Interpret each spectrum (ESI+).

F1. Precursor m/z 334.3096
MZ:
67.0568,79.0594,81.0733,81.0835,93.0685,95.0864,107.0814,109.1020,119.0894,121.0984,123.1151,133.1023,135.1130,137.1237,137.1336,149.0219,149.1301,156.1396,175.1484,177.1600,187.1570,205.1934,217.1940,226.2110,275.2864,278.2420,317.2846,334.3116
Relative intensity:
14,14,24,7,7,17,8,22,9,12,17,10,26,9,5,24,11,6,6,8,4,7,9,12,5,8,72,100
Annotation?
The ion is C22H40NO+. tR 3.5 min.

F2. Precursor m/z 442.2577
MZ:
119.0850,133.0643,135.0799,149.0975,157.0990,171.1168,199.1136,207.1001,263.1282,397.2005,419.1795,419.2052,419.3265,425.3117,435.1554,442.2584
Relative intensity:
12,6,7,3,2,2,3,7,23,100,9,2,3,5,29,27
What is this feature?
Precursor loses C2H7N to 397.2005. Fragments with one fitting formula: 119.0850 C9H11+. tR 1.2 min.

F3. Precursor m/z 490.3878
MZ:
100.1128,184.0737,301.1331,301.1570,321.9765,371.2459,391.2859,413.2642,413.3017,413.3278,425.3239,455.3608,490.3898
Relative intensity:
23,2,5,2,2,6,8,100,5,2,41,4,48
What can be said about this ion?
The ion is C30H52NO4+. This scan alone may not settle the call. Some main peaks are unassigned, so the spectrum may be mixed. tR 3.5 min.

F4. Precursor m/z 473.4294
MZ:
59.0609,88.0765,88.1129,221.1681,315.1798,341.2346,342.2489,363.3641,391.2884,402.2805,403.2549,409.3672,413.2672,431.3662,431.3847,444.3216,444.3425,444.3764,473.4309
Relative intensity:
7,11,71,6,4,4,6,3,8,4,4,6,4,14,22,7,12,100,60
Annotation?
Precursor loses C3H6 to 431.3847. Fragments with one fitting formula: 88.1129 C5H14N+, 88.0765 C4H10NO+, 59.0609 C2H7N2+. tR 3.1 min.

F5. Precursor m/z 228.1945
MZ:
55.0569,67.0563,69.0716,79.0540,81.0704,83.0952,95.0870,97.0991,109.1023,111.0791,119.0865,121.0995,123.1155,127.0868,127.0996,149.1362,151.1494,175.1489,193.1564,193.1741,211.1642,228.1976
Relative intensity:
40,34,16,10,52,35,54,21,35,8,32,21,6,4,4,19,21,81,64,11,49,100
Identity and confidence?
The ion is C13H26NO2+. This scan alone may not settle the call. tR 3.3 min.

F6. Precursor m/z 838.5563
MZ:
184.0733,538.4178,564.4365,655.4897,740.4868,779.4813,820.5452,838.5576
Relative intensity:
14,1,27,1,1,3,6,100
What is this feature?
Likely formula C46H80NO10P ([M+H]+, ion C46H81NO10P+). Likely class: Glycerophospholipids. Confidence 0.81. tR 3.9 min.
Peaks:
- m/z 838.5576 C46H81NO10P+ precursor
- m/z 820.5452 C46H79NO9P+ loss of H2O
- m/z 564.4365 C30H63NO6P+
- m/z 184.0733 C5H15NO4P+

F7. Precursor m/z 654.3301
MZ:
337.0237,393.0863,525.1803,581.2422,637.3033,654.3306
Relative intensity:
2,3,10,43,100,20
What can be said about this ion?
Tentatively CC(C)(C)c1ccc(OP2(=O)OCC3(CO2)COP(=O)(Oc2ccc(C(C)(C)C)cc2C(C)(C)C)OC3)c(C(C)(C)C)c1 (C33H50O8P2, [M+NH4]+). Confidence 0.63. tR 2.8 min.
Peaks:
- m/z 654.3306 C33H54NO8P2+ precursor
- m/z 637.3033 C33H51O8P2+ loss of NH3
- m/z 581.2422 C29H43O8P2+ loss of C4H11N
- m/z 525.1803 C25H35O8P2+
Ranked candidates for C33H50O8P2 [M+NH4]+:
- CC(C)(C)c1ccc(OP2(=O)OCC3(CO2)COP(=O)(Oc2ccc(C(C)(C)C)cc2C(C)(C)C)OC3)c(C(C)(C)C)c1, p=63%
- other, p=37%

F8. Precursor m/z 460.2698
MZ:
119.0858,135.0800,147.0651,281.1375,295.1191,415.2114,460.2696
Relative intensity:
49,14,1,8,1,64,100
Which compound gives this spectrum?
Ion formula probably C26H38NO6+. Confidence 0.59. tR 0.5 min.
Peaks:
- m/z 460.2696 C26H38NO6+ precursor
- m/z 415.2114 C24H31O6+ loss of C2H7N
- m/z 281.1375 C15H21O5+
- m/z 135.0800 C9H11O+
- m/z 119.0858 C9H11+

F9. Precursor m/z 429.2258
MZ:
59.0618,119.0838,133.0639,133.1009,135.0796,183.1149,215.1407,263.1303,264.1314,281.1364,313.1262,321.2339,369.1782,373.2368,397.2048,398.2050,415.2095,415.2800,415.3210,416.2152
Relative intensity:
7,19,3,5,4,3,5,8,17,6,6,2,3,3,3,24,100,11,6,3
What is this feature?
Ion formula probably C25H33O6+. Confidence 0.56. tR 1.1 min.
Peaks:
- m/z 415.2095 C24H31O6+ loss of CH2
- m/z 135.0796 C9H11O+
- m/z 133.1009 C10H13+

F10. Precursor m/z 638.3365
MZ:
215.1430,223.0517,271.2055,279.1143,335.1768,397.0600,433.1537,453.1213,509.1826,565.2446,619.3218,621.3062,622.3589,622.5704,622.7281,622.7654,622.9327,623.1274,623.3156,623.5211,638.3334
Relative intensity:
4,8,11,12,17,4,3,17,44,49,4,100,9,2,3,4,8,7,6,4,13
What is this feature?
Ion formula probably C33H54NO7P2+. tR 4.8 min.

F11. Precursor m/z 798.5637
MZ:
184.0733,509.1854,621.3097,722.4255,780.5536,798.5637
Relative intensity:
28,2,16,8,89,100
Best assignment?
Likely formula C44H80NO9P ([M+H]+, ion C44H81NO9P+). Likely class: Glycerophospholipids. Confidence 0.87. tR 4.8 min.
Peaks:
- m/z 798.5637 C44H81NO9P+ precursor
- m/z 780.5536 C44H79NO8P+ loss of H2O
- m/z 184.0733 C5H15NO4P+

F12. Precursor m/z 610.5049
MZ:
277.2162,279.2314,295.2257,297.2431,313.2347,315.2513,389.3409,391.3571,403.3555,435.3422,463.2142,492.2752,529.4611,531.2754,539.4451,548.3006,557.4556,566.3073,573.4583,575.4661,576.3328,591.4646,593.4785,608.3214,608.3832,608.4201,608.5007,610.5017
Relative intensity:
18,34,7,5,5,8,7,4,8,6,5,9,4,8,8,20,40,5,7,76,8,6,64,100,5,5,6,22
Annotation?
Likely formula C36H64O6 ([M+NH4]+, ion C36H68NO6+). Confidence 0.92. tR 2.1 min.
Peaks:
- m/z 610.5017 C36H68NO6+ precursor
- m/z 593.4785 C36H65O6+ loss of NH3
- m/z 575.4661 C36H63O5+ loss of H2O + NH3
- m/z 557.4556 C36H61O4+ loss of 2 H2O + NH3
- m/z 539.4451 C36H59O3+ loss of H9NO3
- m/z 403.3555 C27H47O2+
- m/z 389.3409 C26H45O2+
- m/z 315.2513 C18H35O4+
- m/z 297.2431 C18H33O3+
- m/z 295.2257 C18H31O3+
- m/z 279.2314 C18H31O2+
- m/z 277.2162 C18H29O2+

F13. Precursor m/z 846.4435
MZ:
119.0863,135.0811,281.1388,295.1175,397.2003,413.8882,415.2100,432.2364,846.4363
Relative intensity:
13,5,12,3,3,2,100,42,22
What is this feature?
Fragments with one fitting formula: 135.0811 C9H11O+, 119.0863 C9H11+. tR 0.6 min.

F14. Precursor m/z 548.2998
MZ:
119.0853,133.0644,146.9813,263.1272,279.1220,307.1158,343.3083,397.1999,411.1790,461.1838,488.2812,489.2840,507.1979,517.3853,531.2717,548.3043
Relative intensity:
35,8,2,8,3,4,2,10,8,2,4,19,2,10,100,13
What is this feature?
Likely formula C33H38O6 ([M+NH4]+, ion C33H42NO6+). Confidence 0.88. tR 2.3 min.
Peaks:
- m/z 548.3043 C33H42NO6+ precursor
- m/z 531.2717 C33H39O6+ loss of NH3
- m/z 411.1790 C24H27O6+
- m/z 397.1999 C24H29O5+
- m/z 263.1272 C15H19O4+
- m/z 133.0644 C9H9O+
- m/z 119.0853 C9H11+

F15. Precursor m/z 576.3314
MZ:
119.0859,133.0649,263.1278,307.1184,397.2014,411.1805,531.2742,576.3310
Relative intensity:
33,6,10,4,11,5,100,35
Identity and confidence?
Precursor loses C2H7N to 531.2742. Fragments with one fitting formula: 119.0859 C9H11+. Tentative formulas, best first: C35H46NO6+ 0.19. tR 3.1 min.

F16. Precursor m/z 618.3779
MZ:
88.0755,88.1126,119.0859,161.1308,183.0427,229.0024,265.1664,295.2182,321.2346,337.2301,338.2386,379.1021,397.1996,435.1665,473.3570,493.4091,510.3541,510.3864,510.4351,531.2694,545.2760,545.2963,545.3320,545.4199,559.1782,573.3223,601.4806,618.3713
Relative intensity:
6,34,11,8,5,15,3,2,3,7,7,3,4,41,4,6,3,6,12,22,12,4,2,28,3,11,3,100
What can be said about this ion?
Precursor loses C2H7N to 573.3223. Fragments with one fitting formula: 119.0859 C9H11+, 88.1126 C5H14N+, 88.0755 C4H10NO+. tR 3.1 min.

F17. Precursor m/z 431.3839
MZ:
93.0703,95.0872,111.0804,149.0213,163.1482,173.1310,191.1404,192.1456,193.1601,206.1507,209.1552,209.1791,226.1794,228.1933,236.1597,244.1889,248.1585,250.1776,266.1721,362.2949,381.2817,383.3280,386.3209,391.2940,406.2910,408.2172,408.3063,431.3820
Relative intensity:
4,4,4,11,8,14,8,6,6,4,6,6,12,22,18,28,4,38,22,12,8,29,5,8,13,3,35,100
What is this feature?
Fragments with one fitting formula: 163.1482 C12H19+, 93.0703 C7H9+. tR 3.1 min.

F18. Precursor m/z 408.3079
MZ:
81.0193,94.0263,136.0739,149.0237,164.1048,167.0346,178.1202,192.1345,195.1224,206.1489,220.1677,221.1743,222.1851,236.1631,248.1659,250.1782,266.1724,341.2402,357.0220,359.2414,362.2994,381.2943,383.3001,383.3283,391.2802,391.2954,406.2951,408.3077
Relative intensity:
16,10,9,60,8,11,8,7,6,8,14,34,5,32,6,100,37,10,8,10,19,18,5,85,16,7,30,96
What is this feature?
Ion formula probably C22H43NNaO4+. Confidence 0.52. tR 3.1 min.
Peaks:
- m/z 408.3077 C22H43NNaO4+ precursor
- m/z 391.2802 C22H40NaO4+ loss of NH3
- m/z 266.1724 C13H25NNaO3+
- m/z 250.1782 C13H25NNaO2+
- m/z 236.1631 C12H23NNaO2+
- m/z 222.1851 C14H24NO+
- m/z 221.1743 C11H25O4+
- m/z 220.1677 C12H23NNaO+
- m/z 178.1202 C9H17NNaO+
- m/z 164.1048 C8H15NNaO+
- m/z 136.0739 C6H11NNaO+
- m/z 94.0263 C3H5NNaO+
- m/z 81.0193 CH5O4+

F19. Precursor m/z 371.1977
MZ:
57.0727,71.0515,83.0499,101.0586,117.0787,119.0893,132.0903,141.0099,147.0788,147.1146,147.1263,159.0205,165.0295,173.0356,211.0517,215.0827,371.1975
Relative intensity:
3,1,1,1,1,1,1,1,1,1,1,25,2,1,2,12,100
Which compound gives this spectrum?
Reads as metal adduct ion. Confidence 0.51. tR 1.3 min.

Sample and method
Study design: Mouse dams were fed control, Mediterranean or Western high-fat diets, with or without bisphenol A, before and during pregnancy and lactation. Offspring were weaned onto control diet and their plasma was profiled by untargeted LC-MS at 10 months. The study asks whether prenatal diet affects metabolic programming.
This injection: run type: pooled QC
Data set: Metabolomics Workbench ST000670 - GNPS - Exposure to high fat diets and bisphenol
